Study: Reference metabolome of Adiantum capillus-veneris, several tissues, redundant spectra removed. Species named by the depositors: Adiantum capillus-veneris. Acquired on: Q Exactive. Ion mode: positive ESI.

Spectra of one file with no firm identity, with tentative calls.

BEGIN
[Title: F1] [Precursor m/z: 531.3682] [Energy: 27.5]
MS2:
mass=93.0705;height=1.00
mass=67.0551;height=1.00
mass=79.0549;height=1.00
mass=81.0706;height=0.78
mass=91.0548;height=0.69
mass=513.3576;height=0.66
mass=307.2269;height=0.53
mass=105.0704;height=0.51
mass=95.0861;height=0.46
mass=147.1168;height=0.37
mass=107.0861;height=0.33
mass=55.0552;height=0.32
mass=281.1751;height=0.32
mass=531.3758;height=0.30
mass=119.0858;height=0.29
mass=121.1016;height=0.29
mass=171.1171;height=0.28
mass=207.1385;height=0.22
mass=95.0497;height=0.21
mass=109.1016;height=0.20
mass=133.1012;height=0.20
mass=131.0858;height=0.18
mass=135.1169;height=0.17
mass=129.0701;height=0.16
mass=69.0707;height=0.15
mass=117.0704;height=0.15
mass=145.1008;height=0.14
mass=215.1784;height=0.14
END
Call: Likely formula C32H50O6 ([M+H]+, ion C32H51O6+).
Assigned peaks: 513.3576 C32H49O5+ loss of H2O; 307.2269 C19H31O3+; 281.1751 C16H25O4+; 207.1385 C13H19O2+; 171.1171 C13H15+; 147.1168 C11H15+; 145.1008 C11H13+; 135.1169 C10H15+; 133.1012 C10H13+; 131.0858 C10H11+; 129.0701 C10H9+; 121.1016 C9H13+; 119.0858 C9H11+; 117.0704 C9H9+; 109.1016 C8H13+; 107.0861 C8H11+; 105.0704 C8H9+; 95.0861 C7H11+; 95.0497 C6H7O+; 93.0705 C7H9+; 91.0548 C7H7+; 81.0706 C6H9+; 79.0549 C6H7+; 69.0707 C5H9+; 67.0551 C5H7+; 55.0552 C4H7+

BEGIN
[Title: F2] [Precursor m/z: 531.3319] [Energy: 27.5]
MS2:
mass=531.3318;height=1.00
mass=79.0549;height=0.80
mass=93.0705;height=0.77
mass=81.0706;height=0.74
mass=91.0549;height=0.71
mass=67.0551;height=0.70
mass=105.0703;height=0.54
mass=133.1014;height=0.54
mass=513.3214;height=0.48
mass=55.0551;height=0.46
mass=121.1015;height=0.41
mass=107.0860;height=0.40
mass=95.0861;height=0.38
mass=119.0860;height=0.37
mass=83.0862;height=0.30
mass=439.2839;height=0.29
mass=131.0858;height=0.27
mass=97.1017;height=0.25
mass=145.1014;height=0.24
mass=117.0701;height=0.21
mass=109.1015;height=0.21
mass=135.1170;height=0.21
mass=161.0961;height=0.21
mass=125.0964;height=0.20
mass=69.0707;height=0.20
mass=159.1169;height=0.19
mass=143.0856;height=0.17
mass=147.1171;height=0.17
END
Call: Tentative composition C31H47O7+.
Assigned peaks: 531.3318 C31H47O7+ (precursor); 513.3214 C31H45O6+ loss of H2O; 161.0961 C11H13O+; 159.1169 C12H15+; 147.1171 C11H15+; 145.1014 C11H13+; 143.0856 C11H11+; 135.1170 C10H15+; 133.1014 C10H13+; 131.0858 C10H11+; 125.0964 C8H13O+; 121.1015 C9H13+; 119.0860 C9H11+; 117.0701 C9H9+; 109.1015 C8H13+; 107.0860 C8H11+; 105.0703 C8H9+; 97.1017 C7H13+; 95.0861 C7H11+; 93.0705 C7H9+; 91.0549 C7H7+; 83.0862 C6H11+; 81.0706 C6H9+; 79.0549 C6H7+; 69.0707 C5H9+; 67.0551 C5H7+; 55.0551 C4H7+

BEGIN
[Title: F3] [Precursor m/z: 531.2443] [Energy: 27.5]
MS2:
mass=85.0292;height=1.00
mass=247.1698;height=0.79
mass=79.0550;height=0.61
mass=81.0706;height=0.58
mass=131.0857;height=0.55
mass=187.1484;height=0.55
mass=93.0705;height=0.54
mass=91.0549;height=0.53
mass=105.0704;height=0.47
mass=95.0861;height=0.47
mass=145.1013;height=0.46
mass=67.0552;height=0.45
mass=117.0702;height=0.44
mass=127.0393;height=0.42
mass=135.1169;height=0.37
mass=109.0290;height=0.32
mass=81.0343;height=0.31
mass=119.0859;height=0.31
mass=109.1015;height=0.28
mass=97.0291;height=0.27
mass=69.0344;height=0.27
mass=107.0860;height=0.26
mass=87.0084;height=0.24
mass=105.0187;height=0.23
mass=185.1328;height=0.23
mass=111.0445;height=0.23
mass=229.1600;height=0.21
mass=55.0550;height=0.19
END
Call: Fragments with one fitting formula: 145.1013 C11H13+, 135.1169 C10H15+, 131.0857 C10H11+, 127.0393 C6H7O3+, 119.0859 C9H11+, 117.0702 C9H9+, 111.0445 C6H7O2+, 109.1015 C8H13+, 109.0290 C6H5O2+, 107.0860 C8H11+, 105.0704 C8H9+, 105.0187 C3H5O4+, 97.0291 C5H5O2+, 95.0861 C7H11+, 93.0705 C7H9+, 91.0549 C7H7+. Possible markers: 91.0549 (benzyl or tropylium).

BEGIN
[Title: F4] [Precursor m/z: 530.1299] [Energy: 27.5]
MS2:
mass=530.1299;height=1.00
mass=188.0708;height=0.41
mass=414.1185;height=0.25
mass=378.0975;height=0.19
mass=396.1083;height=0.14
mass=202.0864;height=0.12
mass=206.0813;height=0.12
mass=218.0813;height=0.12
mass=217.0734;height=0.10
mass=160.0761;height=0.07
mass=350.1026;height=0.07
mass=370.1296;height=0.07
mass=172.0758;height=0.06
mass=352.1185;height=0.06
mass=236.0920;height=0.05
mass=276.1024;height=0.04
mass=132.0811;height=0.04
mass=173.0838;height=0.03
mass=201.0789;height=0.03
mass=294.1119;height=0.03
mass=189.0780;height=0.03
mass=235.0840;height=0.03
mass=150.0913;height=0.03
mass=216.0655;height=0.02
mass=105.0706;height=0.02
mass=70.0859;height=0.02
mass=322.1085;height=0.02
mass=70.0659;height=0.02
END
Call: Tentative formulas, best first: C25H24NO12+, score 0.81. Assuming C25H24NO12+: main product ions: 414.1185 C21H20NO8+, 396.1083 C21H18NO7+, 378.0975 C21H16NO6+, 370.1296 C20H20NO6+, 352.1185 C20H18NO5+, 350.1026 C20H16NO5+, 322.1085 C19H16NO4+, 276.1024 C18H14NO2+, 236.0920 C12H14NO4+, 218.0813 C12H12NO3+, 216.0655 C12H10NO3+, 206.0813 C11H12NO3+, 202.0864 C12H12NO2+, 188.0708 C11H10NO2+, 172.0758 C11H10NO+, 160.0761 C10H10NO+, 150.0913 C9H12NO+, 105.0706 C8H9+.

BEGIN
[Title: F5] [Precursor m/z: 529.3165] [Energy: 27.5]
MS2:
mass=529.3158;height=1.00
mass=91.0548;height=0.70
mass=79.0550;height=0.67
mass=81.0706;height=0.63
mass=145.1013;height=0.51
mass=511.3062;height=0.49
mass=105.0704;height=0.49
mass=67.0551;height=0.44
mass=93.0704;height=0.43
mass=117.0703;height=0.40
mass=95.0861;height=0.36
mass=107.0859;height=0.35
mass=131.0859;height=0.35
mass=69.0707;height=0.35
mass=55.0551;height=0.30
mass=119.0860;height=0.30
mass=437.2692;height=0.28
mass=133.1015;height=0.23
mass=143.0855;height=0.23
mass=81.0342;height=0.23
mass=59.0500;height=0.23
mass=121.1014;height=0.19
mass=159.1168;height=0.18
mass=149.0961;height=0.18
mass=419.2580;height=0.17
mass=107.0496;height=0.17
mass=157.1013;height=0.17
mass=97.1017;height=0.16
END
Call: Losses from the precursor: H2O to 511.3062. Fragments with one fitting formula: 159.1168 C12H15+, 157.1013 C12H13+, 149.0961 C10H13O+, 145.1013 C11H13+, 143.0855 C11H11+, 133.1015 C10H13+, 131.0859 C10H11+, 121.1014 C9H13+, 119.0860 C9H11+, 117.0703 C9H9+, 107.0859 C8H11+, 107.0496 C7H7O+, 105.0704 C8H9+, 97.1017 C7H13+, 95.0861 C7H11+, 93.0704 C7H9+, 91.0548 C7H7+. Possible markers: 91.0548 (benzyl or tropylium).

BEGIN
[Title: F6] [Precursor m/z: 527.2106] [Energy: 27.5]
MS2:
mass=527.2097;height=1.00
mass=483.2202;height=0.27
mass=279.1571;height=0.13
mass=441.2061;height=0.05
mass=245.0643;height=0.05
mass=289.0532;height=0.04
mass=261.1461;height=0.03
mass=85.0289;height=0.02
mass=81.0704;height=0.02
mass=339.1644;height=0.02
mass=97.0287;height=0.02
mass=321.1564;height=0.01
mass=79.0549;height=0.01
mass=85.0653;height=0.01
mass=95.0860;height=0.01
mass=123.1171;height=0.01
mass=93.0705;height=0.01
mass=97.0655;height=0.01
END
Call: Tentative composition C23H36NaO12+.
Assigned peaks: 527.2097 C23H36NaO12+ (precursor); 483.2202 C22H36NaO10+ loss of CO2; 289.0532 C9H14NaO9+; 279.1571 C14H24NaO4+; 261.1461 C14H22NaO3+; 245.0643 C8H14NaO7+; 123.1171 C9H15+; 97.0655 C6H9O+; 97.0287 C5H5O2+; 95.0860 C7H11+; 93.0705 C7H9+; 85.0653 C5H9O+; 85.0289 C4H5O2+; 81.0704 C6H9+; 79.0549 C6H7+

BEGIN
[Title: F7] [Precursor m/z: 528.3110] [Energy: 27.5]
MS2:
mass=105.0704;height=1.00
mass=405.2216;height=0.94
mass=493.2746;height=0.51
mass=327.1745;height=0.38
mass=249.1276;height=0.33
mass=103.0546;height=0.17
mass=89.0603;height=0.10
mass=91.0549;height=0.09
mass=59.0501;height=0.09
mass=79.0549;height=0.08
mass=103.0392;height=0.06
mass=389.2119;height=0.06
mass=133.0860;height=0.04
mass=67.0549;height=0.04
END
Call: Losses from the precursor: H2O + NH3 to 493.2746. Fragments with one fitting formula: 105.0704 C8H9+, 103.0546 C8H7+, 103.0392 C4H7O3+, 91.0549 C7H7+, 89.0603 C4H9O2+, 79.0549 C6H7+.

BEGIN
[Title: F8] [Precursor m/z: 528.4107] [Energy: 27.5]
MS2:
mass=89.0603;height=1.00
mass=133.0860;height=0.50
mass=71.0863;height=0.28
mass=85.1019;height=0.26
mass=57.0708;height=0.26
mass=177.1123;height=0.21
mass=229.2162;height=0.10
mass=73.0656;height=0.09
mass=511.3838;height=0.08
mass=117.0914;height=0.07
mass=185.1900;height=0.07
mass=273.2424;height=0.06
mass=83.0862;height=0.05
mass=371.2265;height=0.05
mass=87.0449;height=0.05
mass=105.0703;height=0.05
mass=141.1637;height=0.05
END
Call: Likely CCCCCCCCCCOCCOCCOCCOCCOCCOCCOCCOCCO or a close isomer (C26H54O9, [M+NH4]+). Likely class: Organooxygen compounds.
Possible structures for C26H54O9 [M+NH4]+ (probability): CCCCCCCCCCOCCOCCOCCOCCOCCOCCOCCOCCO 0.71; none of these 0.29
Assigned peaks: 511.3838 C26H55O9+ loss of NH3; 273.2424 C16H33O3+; 229.2162 C14H29O2+; 185.1900 C12H25O+; 177.1123 C8H17O4+; 141.1637 C10H21+; 133.0860 C6H13O3+; 117.0914 C6H13O2+; 105.0703 C8H9+; 89.0603 C4H9O2+; 87.0449 C4H7O2+; 85.1019 C6H13+; 83.0862 C6H11+; 73.0656 C4H9O+; 71.0863 C5H11+; 57.0708 C4H9+

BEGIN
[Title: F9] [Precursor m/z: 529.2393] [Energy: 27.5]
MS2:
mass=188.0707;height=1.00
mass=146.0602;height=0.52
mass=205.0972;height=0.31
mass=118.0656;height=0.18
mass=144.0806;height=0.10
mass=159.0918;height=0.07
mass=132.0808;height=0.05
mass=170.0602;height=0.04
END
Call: Fragments with one fitting formula: 159.0918 C10H11N2+, 132.0808 C9H10N+, 118.0656 C8H8N+.

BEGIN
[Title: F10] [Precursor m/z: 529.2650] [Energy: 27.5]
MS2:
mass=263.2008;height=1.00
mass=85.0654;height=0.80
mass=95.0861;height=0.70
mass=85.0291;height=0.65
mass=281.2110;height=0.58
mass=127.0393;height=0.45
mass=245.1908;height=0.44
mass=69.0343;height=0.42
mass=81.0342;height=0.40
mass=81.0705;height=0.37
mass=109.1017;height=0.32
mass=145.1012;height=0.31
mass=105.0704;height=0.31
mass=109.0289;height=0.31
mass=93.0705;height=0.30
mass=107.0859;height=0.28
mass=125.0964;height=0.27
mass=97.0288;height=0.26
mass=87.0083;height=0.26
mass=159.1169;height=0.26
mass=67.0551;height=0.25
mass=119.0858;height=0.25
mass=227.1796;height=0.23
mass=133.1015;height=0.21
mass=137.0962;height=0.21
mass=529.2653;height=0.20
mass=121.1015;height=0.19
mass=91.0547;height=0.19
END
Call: Tentative composition C26H41O11+.
Assigned peaks: 529.2653 C26H41O11+ (precursor); 281.2110 C17H29O3+; 263.2008 C17H27O2+; 245.1908 C17H25O+; 227.1796 C17H23+; 159.1169 C12H15+; 145.1012 C11H13+; 137.0962 C9H13O+; 133.1015 C10H13+; 127.0393 C6H7O3+; 125.0964 C8H13O+; 121.1015 C9H13+; 119.0858 C9H11+; 109.1017 C8H13+; 109.0289 C6H5O2+; 107.0859 C8H11+; 105.0704 C8H9+; 97.0288 C5H5O2+; 95.0861 C7H11+; 93.0705 C7H9+; 91.0547 C7H7+; 87.0083 C3H3O3+; 85.0654 C5H9O+; 85.0291 C4H5O2+; 81.0705 C6H9+; 81.0342 C5H5O+; 69.0343 C4H5O+; 67.0551 C5H7+

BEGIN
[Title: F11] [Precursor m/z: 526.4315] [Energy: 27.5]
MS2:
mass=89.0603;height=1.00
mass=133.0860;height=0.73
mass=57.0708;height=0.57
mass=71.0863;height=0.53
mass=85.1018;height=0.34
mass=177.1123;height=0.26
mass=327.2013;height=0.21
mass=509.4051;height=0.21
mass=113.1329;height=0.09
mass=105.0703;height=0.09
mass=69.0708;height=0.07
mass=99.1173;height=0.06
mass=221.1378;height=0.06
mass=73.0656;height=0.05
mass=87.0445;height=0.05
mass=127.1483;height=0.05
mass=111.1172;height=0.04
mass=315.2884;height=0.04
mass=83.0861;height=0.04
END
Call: [M+NH4]+ of C27H56O8; a weak lead is CCCCCCCCCCCCCOCCOCCOCCOCCOCCOCCOCCO or something close to it. Likely class: Organooxygen compounds.
Possible structures for C27H56O8 [M+NH4]+ (probability): CCCCCCCCCCCCCOCCOCCOCCOCCOCCOCCOCCO 0.68; CC(C)CCCCCCCCCCOCCOCCOCCOCCOCCOCCOCCO 0.04; none of these 0.28
Assigned peaks: 509.4051 C27H57O8+ loss of NH3; 327.2013 C14H31O8+; 127.1483 C9H19+; 113.1329 C8H17+; 111.1172 C8H15+; 105.0703 C8H9+; 99.1173 C7H15+; 87.0445 C4H7O2+; 85.1018 C6H13+; 83.0861 C6H11+; 73.0656 C4H9O+; 71.0863 C5H11+; 69.0708 C5H9+; 57.0708 C4H9+

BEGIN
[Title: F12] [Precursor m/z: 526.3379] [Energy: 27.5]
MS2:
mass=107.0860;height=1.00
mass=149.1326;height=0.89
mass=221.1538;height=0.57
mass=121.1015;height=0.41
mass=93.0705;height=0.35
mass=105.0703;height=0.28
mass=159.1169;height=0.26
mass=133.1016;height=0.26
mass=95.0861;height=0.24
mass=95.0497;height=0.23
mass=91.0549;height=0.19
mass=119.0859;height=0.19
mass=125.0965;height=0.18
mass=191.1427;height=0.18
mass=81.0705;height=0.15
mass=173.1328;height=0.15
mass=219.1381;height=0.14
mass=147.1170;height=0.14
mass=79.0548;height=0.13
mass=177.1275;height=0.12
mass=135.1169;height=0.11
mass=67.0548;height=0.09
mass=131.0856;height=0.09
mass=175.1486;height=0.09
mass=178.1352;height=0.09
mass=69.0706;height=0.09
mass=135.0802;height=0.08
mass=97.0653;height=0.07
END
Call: Likely formula C28H44O8 ([M+NH4]+, ion C28H48NO8+).
Possible structures for C28H44O8 [M+NH4]+ (probability): Calbistrin G, CC(=CC=CC(O)C(C)O)C(O)C(C)C(=O)OC1CC(C)CC2C=CC(C)C(C)(C(=O)C(O)CO)C21 0.07; CC(=CC=CC(O)C(C)O)C(O)C(C)C(=O)OC1CC(CO)CC2C=CC(C)C(C)(C(=O)CCO)C21 0.04; none of these 0.89
Assigned peaks: 221.1538 C14H21O2+; 219.1381 C14H19O2+; 191.1427 C13H19O+; 177.1275 C12H17O+; 175.1486 C13H19+; 173.1328 C13H17+; 159.1169 C12H15+; 149.1326 C11H17+; 147.1170 C11H15+; 135.1169 C10H15+; 135.0802 C9H11O+; 133.1016 C10H13+; 131.0856 C10H11+; 125.0965 C8H13O+; 121.1015 C9H13+; 119.0859 C9H11+; 107.0860 C8H11+; 105.0703 C8H9+; 97.0653 C6H9O+; 95.0861 C7H11+; 95.0497 C6H7O+; 93.0705 C7H9+; 91.0549 C7H7+; 81.0705 C6H9+; 79.0548 C6H7+; 69.0706 C5H9+; 67.0548 C5H7+

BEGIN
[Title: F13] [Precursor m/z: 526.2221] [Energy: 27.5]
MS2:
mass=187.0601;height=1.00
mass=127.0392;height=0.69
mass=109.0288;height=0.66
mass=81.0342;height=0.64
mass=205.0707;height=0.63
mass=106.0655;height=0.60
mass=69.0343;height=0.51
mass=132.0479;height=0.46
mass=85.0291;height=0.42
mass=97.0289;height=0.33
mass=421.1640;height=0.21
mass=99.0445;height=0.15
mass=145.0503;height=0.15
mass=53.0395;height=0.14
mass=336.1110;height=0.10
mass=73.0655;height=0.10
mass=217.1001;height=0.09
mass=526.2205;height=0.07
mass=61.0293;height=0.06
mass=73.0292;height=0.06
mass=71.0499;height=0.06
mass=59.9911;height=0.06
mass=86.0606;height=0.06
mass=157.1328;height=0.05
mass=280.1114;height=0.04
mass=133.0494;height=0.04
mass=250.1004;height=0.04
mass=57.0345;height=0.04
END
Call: Fragments with one fitting formula: 145.0503 C6H9O4+, 127.0392 C6H7O3+, 109.0288 C6H5O2+, 106.0655 C7H8N+, 99.0445 C5H7O2+, 97.0289 C5H5O2+, 86.0606 C4H8NO+, 85.0291 C4H5O2+, 81.0342 C5H5O+. Tentative formulas, best first: C24H36N3O8S+, score 0.35.

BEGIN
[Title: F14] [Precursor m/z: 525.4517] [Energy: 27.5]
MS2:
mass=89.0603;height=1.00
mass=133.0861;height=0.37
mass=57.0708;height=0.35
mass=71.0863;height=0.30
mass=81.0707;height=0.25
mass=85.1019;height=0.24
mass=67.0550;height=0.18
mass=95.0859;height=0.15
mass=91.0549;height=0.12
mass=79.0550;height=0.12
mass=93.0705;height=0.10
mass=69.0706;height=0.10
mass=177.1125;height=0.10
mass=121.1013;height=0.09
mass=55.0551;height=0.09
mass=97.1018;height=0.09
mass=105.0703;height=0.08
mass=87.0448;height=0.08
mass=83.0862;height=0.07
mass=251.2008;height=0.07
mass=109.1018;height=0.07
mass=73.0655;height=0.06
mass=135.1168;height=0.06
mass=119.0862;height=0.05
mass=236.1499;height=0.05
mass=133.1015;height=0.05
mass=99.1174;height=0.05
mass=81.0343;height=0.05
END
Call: Fragments with one fitting formula: 135.1168 C10H15+, 133.0861 C6H13O3+, 121.1013 C9H13+, 119.0862 C9H11+, 109.1018 C8H13+, 105.0703 C8H9+, 97.1018 C7H13+, 95.0859 C7H11+, 93.0705 C7H9+, 91.0549 C7H7+, 89.0603 C4H9O2+, 85.1019 C6H13+, 83.0862 C6H11+. Possible markers: 133.0861 (polyethylene glycol unit), 89.0603 (polyethylene glycol unit).

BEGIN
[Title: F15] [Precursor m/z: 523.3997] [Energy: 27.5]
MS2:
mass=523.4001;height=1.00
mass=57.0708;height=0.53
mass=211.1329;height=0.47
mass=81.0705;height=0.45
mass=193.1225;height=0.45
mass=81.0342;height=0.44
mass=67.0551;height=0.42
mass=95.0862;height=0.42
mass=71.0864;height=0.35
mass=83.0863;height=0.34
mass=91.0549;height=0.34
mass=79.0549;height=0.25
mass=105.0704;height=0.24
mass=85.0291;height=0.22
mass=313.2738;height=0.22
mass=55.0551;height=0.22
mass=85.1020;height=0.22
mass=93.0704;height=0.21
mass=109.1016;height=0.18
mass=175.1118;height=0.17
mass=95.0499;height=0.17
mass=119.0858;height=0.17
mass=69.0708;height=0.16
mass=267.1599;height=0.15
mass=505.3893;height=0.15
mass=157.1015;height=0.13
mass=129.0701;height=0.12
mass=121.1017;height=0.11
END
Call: Tentative composition C31H55O6+.
Assigned peaks: 523.4001 C31H55O6+ (precursor); 505.3893 C31H53O5+ loss of H2O; 313.2738 C19H37O3+; 267.1599 C15H23O4+; 211.1329 C12H19O3+; 193.1225 C12H17O2+; 175.1118 C12H15O+; 157.1015 C12H13+; 129.0701 C10H9+; 121.1017 C9H13+; 119.0858 C9H11+; 109.1016 C8H13+; 105.0704 C8H9+; 95.0862 C7H11+; 95.0499 C6H7O+; 93.0704 C7H9+; 91.0549 C7H7+; 85.1020 C6H13+; 85.0291 C4H5O2+; 83.0863 C6H11+; 81.0705 C6H9+; 81.0342 C5H5O+; 79.0549 C6H7+; 71.0864 C5H11+; 69.0708 C5H9+; 67.0551 C5H7+; 57.0708 C4H9+; 55.0551 C4H7+

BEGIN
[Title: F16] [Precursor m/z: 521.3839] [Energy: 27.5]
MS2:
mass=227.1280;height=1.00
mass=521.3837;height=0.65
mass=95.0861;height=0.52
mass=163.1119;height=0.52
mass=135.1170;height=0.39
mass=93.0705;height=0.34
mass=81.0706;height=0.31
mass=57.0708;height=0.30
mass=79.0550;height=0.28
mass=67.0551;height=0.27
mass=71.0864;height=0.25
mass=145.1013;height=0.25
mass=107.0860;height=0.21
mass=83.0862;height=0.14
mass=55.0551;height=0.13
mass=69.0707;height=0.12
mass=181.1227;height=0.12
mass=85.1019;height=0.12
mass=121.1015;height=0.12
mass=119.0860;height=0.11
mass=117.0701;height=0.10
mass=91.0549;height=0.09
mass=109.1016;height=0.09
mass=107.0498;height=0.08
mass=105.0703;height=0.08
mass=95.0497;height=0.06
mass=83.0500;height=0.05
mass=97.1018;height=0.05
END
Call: Tentative composition C31H53O6+.
Assigned peaks: 521.3837 C31H53O6+ (precursor); 227.1280 C12H19O4+; 181.1227 C11H17O2+; 163.1119 C11H15O+; 145.1013 C11H13+; 135.1170 C10H15+; 121.1015 C9H13+; 119.0860 C9H11+; 117.0701 C9H9+; 109.1016 C8H13+; 107.0860 C8H11+; 107.0498 C7H7O+; 105.0703 C8H9+; 97.1018 C7H13+; 95.0861 C7H11+; 95.0497 C6H7O+; 93.0705 C7H9+; 91.0549 C7H7+; 85.1019 C6H13+; 83.0862 C6H11+; 83.0500 C5H7O+; 81.0706 C6H9+; 79.0550 C6H7+; 71.0864 C5H11+; 69.0707 C5H9+; 67.0551 C5H7+; 57.0708 C4H9+; 55.0551 C4H7+

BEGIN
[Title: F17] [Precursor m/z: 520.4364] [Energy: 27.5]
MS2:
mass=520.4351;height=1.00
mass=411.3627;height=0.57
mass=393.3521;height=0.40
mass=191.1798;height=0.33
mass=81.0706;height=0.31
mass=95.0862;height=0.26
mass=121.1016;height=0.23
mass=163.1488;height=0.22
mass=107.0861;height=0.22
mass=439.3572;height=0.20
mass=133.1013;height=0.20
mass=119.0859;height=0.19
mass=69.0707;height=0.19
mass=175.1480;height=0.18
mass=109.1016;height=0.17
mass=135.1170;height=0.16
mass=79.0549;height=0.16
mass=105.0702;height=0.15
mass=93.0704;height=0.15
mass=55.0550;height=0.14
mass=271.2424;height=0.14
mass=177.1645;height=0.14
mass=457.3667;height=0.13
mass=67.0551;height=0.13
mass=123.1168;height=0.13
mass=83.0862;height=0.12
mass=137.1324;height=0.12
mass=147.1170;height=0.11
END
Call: Tentative composition C32H58NO4+. Likely class: Prenol lipids.
Possible structures for C32H54O4 [M+NH4]+ (probability): CC(=O)OC1CC2C3(C)CCC(O)C(C)(C)C3CCC2(C)C2(C)CCC(C(C)(O)CCC=C(C)C)C12 0.20; none of these 0.80
Assigned peaks: 520.4351 C32H58NO4+ (precursor); 439.3572 C30H47O2+ loss of C2H11NO2; 411.3627 C29H47O+; 393.3521 C29H45+; 271.2424 C20H31+; 191.1798 C14H23+; 177.1645 C13H21+; 175.1480 C13H19+; 163.1488 C12H19+; 147.1170 C11H15+; 137.1324 C10H17+; 135.1170 C10H15+; 133.1013 C10H13+; 123.1168 C9H15+; 121.1016 C9H13+; 119.0859 C9H11+; 109.1016 C8H13+; 107.0861 C8H11+; 105.0702 C8H9+; 95.0862 C7H11+; 93.0704 C7H9+; 83.0862 C6H11+; 81.0706 C6H9+; 79.0549 C6H7+; 69.0707 C5H9+; 67.0551 C5H7+; 55.0550 C4H7+

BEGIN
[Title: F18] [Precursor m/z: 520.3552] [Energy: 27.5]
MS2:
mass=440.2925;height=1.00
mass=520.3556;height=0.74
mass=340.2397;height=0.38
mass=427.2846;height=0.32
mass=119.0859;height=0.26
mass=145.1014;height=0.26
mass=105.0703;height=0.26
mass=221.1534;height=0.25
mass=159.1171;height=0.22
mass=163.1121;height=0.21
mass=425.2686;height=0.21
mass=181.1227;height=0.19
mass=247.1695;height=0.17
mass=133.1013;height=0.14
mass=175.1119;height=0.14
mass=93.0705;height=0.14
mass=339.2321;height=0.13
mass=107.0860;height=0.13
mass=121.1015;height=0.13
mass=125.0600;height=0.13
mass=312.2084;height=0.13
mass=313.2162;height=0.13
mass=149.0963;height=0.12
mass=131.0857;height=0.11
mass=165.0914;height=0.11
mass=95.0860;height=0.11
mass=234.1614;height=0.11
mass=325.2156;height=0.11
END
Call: Fragments with one fitting formula: 165.0914 C10H13O2+, 163.1121 C11H15O+, 159.1171 C12H15+, 149.0963 C10H13O+, 145.1014 C11H13+, 133.1013 C10H13+, 131.0857 C10H11+, 125.0600 C7H9O2+, 121.1015 C9H13+, 119.0859 C9H11+, 107.0860 C8H11+, 105.0703 C8H9+, 95.0860 C7H11+, 93.0705 C7H9+. Tentative formulas, best first: C30H51NO4P+, score 0.25.

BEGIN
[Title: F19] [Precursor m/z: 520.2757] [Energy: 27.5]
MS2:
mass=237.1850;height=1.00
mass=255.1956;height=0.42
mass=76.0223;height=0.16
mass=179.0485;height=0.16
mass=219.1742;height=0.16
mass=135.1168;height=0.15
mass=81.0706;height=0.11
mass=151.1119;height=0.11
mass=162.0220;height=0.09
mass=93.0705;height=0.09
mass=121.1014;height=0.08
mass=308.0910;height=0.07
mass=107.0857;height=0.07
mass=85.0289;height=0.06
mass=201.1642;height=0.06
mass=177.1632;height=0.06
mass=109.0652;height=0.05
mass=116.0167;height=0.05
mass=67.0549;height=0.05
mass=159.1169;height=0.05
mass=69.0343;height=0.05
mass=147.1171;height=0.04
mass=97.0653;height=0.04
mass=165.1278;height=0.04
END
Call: Likely formula C24H38O11 ([M+NH4]+, ion C24H42NO11+).
Assigned peaks: 255.1956 C15H27O3+; 237.1850 C15H25O2+; 219.1742 C15H23O+; 201.1642 C15H21+; 177.1632 C13H21+; 165.1278 C11H17O+; 159.1169 C12H15+; 151.1119 C10H15O+; 147.1171 C11H15+; 135.1168 C10H15+; 121.1014 C9H13+; 109.0652 C7H9O+; 107.0857 C8H11+; 97.0653 C6H9O+; 93.0705 C7H9+; 85.0289 C4H5O2+; 81.0706 C6H9+; 69.0343 C4H5O+; 67.0549 C5H7+
